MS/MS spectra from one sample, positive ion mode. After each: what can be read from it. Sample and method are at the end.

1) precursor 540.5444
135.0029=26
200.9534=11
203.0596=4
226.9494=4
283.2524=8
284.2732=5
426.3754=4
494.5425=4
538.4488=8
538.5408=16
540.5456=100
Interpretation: Likely inorganic or metal-containing ion. A better scan would help confirm this. RT 633 s.

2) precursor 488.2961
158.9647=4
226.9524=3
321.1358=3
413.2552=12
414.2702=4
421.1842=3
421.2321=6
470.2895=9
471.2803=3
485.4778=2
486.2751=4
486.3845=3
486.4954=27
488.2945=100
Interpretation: Tentative composition C26H43NNaO6+. A better scan would help confirm this. RT 637 s.

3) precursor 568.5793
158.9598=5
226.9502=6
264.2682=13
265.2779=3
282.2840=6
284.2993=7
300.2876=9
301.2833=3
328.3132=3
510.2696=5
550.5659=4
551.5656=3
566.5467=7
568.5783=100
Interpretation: Likely inorganic or metal-containing ion. A better scan would help confirm this. RT 609 s.

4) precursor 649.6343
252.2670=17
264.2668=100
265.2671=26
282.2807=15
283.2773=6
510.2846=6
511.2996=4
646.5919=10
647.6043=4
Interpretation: Ranked ion formulas (unconfirmed): C45H81N2+, score 0.40. RT 697 s.

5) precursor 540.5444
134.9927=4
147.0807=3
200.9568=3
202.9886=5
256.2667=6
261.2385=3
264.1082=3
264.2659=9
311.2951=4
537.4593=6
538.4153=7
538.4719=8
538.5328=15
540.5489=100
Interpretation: Likely inorganic or metal-containing ion. A better scan would help confirm this. RT 610 s.

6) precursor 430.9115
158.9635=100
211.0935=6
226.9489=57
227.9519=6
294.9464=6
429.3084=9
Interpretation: Reads as salt cluster ion (C6O6F9Na4+). RT 651 s.

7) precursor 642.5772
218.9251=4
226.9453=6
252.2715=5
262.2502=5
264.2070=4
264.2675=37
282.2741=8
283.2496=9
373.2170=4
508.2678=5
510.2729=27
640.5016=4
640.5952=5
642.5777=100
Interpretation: Tentative composition C42H76NO3+. A better scan would help confirm this. RT 639 s.

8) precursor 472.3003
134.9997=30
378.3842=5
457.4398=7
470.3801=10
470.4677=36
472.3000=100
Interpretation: Tentative composition C26H43NNaO5+. A better scan would help confirm this. RT 639 s.

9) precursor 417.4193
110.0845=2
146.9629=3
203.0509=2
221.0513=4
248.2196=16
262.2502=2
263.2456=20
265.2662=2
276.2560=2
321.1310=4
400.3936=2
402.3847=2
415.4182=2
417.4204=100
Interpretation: Neutral losses: NH3 to 400.3936. RT 613 s.

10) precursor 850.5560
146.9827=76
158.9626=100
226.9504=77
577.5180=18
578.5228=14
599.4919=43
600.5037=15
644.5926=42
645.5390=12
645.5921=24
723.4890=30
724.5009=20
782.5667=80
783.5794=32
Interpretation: Tentative composition C45H82NNaO10P+. This ion alone may not settle the call. RT 695 s.

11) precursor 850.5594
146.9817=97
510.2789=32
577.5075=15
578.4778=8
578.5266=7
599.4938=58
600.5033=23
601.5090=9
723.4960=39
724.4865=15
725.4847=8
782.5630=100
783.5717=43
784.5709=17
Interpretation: Tentative composition C45H82NNaO10P+. This ion alone may not settle the call. RT 675 s.
Peaks: 146.9817 C2H5NaO4P+

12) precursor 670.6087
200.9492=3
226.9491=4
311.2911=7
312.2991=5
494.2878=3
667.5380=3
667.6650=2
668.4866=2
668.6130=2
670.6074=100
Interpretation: Tentative composition C44H80NO3+. A better scan would help confirm this. RT 684 s.

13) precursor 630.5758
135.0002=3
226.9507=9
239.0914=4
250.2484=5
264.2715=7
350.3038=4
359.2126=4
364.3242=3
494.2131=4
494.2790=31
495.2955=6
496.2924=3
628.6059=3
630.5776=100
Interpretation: Tentative composition C39H77NNaO3+. A better scan would help confirm this. RT 664 s.

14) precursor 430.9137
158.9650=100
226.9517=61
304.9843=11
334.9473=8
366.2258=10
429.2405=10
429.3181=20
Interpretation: Likely inorganic or metal-containing ion. RT 603 s.

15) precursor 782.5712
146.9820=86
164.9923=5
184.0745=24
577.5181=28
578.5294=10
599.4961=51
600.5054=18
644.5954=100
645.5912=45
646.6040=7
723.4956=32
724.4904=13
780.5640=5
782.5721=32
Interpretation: Tentative composition C42H82NNaO8P+. Class: Glycerophospholipids. RT 695 s.
Peaks: 146.9820 C2H5NaO4P+ | 164.9923 C2H7NaO5P+ | 600.5054 C33H72NNaO4P+ (loss of C9H10O4) | 644.5954 C40H79NNaO3+ (loss of C2H3O5P) | 645.5912 C39H82O4P+ (loss of C3NNaO4) | 723.4956 C39H73NaO8P+ (loss of C3H9N) | 724.4904 C38H72NNaO8P+ (loss of C4H10) | 782.5721 C42H82NNaO8P+ (precursor)

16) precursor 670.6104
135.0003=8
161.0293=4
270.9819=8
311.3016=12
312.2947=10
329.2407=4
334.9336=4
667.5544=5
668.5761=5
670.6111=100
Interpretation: Tentative composition C44H80NO3+. A better scan would help confirm this. RT 683 s.

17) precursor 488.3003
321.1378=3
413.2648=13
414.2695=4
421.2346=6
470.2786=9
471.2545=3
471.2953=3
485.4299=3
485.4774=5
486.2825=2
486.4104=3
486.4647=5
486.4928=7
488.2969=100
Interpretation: Tentative composition C26H43NNaO6+. A better scan would help confirm this. RT 704 s.

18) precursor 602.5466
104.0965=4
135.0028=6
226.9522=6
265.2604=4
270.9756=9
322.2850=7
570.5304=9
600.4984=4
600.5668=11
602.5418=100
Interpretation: Tentative composition C37H73NNaO3+. This ion alone may not settle the call. RT 611 s.

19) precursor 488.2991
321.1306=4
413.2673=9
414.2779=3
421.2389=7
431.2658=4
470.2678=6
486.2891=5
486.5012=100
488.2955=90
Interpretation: Tentative composition C26H43NNaO6+. RT 624 s.

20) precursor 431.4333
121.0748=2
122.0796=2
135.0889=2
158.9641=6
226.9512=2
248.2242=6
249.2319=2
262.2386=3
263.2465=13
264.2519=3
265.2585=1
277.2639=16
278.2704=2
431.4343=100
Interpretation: Tentative composition C29H55N2+. RT 662 s.
Peaks: 121.0748 C7H9N2+ | 249.2319 C16H29N2+ (loss of C13H26) | 263.2465 C17H31N2+ (loss of C12H24) | 277.2639 C18H33N2+ (loss of C11H22) | 431.4343 C29H55N2+ (precursor)
Possible structures for C29H54N2 [M+H]+ (probability): CCCCCCCCCCCCCc1cc(CCCCCCCCCCCC)ncn1 (in silico) 0.09 | 4,6-didodecyl-2-methylpyrimidine, CCCCCCCCCCCCc1cc(CCCCCCCCCCCC)nc(C)n1 0.06 | other 0.85

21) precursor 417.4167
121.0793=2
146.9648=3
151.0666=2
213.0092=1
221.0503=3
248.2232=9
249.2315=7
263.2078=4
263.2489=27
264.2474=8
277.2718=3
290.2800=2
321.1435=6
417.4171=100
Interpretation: Ranked ion formulas (unconfirmed): C28H53N2+, score 0.08. RT 644 s.

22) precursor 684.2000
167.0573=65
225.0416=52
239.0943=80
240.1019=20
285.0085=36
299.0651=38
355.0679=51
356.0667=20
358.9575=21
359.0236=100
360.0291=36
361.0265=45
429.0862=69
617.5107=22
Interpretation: Likely siloxane background ion. RT 623 s.

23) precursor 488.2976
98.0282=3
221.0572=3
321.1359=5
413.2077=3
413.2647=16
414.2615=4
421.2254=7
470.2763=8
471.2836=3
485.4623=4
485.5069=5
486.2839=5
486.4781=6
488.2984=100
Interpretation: [M+Na]+ of C26H43NO6; a weak lead is glycocholic acid, CC(CCC(=O)NCC(=O)O)C1CCC2C3C(O)CC4CC(O)CCC4(C)C3CC(O)C12C or something close to it. RT 671 s.

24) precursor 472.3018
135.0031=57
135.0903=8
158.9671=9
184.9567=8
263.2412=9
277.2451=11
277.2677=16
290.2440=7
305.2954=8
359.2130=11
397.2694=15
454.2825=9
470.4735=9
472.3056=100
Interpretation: Tentative composition C26H43NNaO5+. The call may need more than this one scan. RT 718 s.

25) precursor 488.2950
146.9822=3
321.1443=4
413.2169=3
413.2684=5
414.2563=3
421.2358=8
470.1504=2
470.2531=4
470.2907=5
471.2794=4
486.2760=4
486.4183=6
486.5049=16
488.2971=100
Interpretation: Tentative composition C26H43NNaO6+. A better scan would help confirm this. RT 639 s.

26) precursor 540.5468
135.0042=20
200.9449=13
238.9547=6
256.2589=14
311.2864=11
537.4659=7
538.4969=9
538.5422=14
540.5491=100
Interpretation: Likely inorganic or metal-containing ion. A better scan would help confirm this. RT 631 s.

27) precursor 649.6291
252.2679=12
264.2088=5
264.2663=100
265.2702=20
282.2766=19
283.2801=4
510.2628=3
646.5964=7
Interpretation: Tentatively the lipid Cer 42:2;O2 (C42H81NO3, [M+H]+). The selected precursor is its M+1 isotope peak. RT 693 s.

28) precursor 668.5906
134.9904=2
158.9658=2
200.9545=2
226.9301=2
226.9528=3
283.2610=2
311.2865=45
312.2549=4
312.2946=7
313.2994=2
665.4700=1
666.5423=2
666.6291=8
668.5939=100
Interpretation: Tentative composition C44H78NO3+. A better scan would help confirm this. RT 639 s.

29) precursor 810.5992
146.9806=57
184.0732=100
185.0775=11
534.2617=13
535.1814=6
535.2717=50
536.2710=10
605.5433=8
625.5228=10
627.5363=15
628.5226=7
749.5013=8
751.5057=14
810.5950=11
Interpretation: Likely the lipid PC 38:4 (C46H84NO8P, [M+H]+). RT 621 s.

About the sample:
Source given for the study: animalia
Acquired on: maXis
Preparation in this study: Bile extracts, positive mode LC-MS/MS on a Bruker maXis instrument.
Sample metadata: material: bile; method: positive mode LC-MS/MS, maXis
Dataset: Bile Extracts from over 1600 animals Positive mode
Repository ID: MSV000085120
